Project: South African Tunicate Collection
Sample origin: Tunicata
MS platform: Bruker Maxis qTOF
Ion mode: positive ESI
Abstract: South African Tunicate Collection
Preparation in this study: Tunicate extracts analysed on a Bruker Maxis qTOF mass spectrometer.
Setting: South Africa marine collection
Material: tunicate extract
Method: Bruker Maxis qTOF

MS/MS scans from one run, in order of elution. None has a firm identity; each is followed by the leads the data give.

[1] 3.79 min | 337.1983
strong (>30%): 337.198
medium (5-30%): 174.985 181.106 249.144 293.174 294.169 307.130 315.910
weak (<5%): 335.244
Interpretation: [M+H]+ of C15H24N6O3, probably C1CN(c2nc(N3CCOCC3)nc(N3CCOCC3)n2)CCO1. Estimated probability 0.72.
Candidates for C15H24N6O3 [M+H]+, with the chance of each: C1CN(c2nc(N3CCOCC3)nc(N3CCOCC3)n2)CCO1, p=72%; none of these, p=28%
Peak assignments: 337.198 = C15H25N6O3+ precursor; 293.174 = C13H21N6O2+ (C2H4O lost); 249.144 = C11H17N6O+ (C4H8O2 lost)

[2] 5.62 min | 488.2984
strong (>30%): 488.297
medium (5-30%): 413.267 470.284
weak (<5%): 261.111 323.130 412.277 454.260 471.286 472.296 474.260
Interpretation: Ion formula probably C26H43NNaO6+.

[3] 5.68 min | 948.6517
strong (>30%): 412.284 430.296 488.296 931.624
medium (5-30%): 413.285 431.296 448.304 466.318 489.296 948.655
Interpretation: Tentatively glycocholic acid, CC(CCC(=O)NCC(=O)O)C1CCC2C3C(O)CC4CC(O)CCC4(C)C3CC(O)C12C or a related isomer (C26H43NO6, [2M+NH4]+). This ion alone may not settle the call. Estimated probability 0.53.
Peak assignments: 948.655 = C52H90N3O12+ precursor; 931.624 = C52H87N2O12+ (NH3 lost); 489.296 = C27H41N2O6+; 466.318 = C26H44NO6+; 431.296 = C30H39O2+

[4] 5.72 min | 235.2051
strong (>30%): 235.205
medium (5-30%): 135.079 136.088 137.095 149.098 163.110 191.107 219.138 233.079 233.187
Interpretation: Ion formula probably C16H27O+.

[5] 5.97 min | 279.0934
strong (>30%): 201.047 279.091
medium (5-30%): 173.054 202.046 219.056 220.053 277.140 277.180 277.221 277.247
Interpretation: Precursor loses C6H6 to 201.047.

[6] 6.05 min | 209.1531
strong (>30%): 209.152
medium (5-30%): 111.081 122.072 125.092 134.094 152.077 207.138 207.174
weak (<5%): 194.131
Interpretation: Ion formula probably C13H21O2+.

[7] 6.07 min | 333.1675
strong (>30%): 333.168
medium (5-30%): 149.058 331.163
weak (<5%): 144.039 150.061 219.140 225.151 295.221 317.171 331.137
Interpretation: Ion formula probably C17H26NaO5+. This ion alone may not settle the call.

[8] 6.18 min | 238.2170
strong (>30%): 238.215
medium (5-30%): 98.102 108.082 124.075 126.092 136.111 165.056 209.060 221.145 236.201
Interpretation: Ion formula probably C15H28NO+.

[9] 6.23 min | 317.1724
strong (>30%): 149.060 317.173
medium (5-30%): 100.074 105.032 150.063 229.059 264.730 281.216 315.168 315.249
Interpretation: Ion formula probably C17H26NaO4+. This ion alone may not settle the call. Estimated probability 0.77.
Peak assignments: 149.060 = C9H9O2+; 105.032 = C5H6NaO+

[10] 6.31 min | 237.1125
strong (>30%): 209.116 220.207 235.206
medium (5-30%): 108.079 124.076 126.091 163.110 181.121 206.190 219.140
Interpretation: Ion formula probably C13H17O4+. Much of the strong signal is not assigned to this ion.

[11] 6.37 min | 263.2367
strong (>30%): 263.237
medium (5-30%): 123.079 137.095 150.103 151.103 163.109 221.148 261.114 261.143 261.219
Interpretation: Ion formula probably C18H31O+. This scan alone may not settle the call.

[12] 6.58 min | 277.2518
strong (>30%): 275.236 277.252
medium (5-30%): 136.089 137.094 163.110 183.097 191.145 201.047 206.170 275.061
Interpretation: Ion formula probably C19H33O+.

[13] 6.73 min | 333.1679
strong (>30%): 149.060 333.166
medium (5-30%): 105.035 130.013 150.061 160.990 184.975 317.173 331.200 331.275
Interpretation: Ion C17H26NaO5+, likely [M+Na]+ of C17H26O5; structure open.

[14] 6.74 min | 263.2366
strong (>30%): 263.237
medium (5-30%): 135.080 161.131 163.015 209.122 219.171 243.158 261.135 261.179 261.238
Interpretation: Ion formula probably C18H31O+.

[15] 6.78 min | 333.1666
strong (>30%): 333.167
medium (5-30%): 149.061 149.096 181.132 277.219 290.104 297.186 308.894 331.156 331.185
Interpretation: Ion formula probably C17H26NaO5+. This scan alone may not settle the call.

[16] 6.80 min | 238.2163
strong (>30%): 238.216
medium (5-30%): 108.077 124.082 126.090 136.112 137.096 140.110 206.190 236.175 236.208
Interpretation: Ion formula probably C15H28NO+. This scan alone may not settle the call.

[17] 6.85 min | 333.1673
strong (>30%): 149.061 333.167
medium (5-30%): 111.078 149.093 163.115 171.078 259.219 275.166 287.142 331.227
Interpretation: Ion formula probably C17H26NaO5+. Estimated probability 0.61.
Peak assignments: 333.167 = C17H26NaO5+ precursor; 275.166 = C17H23O3+ (H3NaO2 lost); 171.078 = C10H12NaO+; 149.093 = C8H14NaO+; 149.061 = C9H9O2+; 111.078 = C5H12NaO+

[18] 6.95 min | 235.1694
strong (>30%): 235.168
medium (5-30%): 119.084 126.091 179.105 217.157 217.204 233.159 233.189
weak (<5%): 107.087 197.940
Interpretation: Ion formula C15H23O2+; adduct and structure open.

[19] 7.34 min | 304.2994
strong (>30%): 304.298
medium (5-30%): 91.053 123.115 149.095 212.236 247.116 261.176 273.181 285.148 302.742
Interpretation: Ion formula probably C21H38N+.

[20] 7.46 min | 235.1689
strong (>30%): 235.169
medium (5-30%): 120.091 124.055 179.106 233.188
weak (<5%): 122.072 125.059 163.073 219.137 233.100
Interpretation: Ion C15H23O2+, likely [M+H]+ of C15H22O2; structure open.

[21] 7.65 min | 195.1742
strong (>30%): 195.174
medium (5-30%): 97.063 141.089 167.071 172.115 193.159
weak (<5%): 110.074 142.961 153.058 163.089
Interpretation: Ion C13H23O+, likely [M+H]+ of C13H22O; structure open.

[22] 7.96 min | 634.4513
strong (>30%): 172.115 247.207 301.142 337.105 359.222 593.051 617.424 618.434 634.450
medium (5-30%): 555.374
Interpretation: Ion formula probably C33H64NO10+. This scan alone may not settle the call. Estimated probability 0.86.
Peak assignments: 634.450 = C33H64NO10+ precursor; 617.424 = C33H61O10+ (NH3 lost); 301.142 = C18H21O4+; 247.207 = C17H27O+

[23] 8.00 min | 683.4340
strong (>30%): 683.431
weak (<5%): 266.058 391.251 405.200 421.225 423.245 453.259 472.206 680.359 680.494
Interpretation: Ion formula probably C35H64NaO11+. This ion alone may not settle the call.

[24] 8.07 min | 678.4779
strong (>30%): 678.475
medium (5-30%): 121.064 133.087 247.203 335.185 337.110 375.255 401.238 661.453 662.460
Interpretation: Ion formula probably C35H68NO11+. Estimated probability 0.73.
Peak assignments: 678.475 = C35H68NO11+ precursor; 661.453 = C35H65O11+ (NH3 lost); 401.238 = C17H37O10+; 335.185 = C19H27O5+; 133.087 = C6H13O3+; 121.064 = C8H9O+

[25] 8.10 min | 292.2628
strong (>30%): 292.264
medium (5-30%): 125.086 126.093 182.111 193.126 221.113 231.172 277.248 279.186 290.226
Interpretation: Ion formula probably C19H34NO+.

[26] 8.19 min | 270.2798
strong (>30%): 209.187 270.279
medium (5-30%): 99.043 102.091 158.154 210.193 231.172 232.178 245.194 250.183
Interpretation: Ion formula probably C17H36NO+.

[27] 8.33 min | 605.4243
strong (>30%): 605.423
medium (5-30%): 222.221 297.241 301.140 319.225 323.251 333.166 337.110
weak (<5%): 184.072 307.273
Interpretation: Unassigned.

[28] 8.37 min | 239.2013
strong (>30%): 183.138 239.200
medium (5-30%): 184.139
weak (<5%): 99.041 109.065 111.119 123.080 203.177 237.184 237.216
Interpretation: Ion C15H27O2+, likely [M+H]+ of C15H26O2; structure open. Estimated probability 0.90.
Candidates for C15H26O2 [M+H]+, with the chance of each: 2-hexyl-4-pentyl-2H-furan-5-one, CCCCCCC1C=C(CCCCC)C(=O)O1, p=11%; 4-hexyl-2-pentyl-2H-furan-5-one, CCCCCCC1=CC(CCCCC)OC1=O, p=4%; none of these, p=85%
Peak assignments: 239.200 = C15H27O2+ precursor; 183.138 = C11H19O2+ (C4H8 lost); 123.080 = C8H11O+; 109.065 = C7H9O+

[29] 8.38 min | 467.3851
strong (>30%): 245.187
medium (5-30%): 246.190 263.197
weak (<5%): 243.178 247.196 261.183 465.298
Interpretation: Ion formula probably C30H52NaO2+. Estimated probability 0.85.
Peak assignments: 263.197 = C15H28NaO2+; 245.187 = C15H26NaO+

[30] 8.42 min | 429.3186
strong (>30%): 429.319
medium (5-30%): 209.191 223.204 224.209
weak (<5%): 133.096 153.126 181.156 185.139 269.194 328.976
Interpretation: Fragments with one fitting formula: 133.096 C5H13N2O2+.

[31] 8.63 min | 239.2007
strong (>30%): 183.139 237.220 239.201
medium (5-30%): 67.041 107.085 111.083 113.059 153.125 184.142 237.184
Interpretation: Ion formula C15H27O2+; adduct and structure open.

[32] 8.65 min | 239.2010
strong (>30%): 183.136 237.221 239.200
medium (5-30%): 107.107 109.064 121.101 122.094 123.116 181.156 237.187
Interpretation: Ion formula probably C15H27O2+.

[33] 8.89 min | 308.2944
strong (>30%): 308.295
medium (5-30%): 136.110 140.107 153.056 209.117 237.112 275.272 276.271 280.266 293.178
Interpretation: Ion formula probably C20H38NO+.

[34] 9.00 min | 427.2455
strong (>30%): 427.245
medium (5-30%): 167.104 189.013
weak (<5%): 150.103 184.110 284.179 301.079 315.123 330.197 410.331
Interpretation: Ion formula probably C24H36NaO5+. This scan alone may not settle the call.
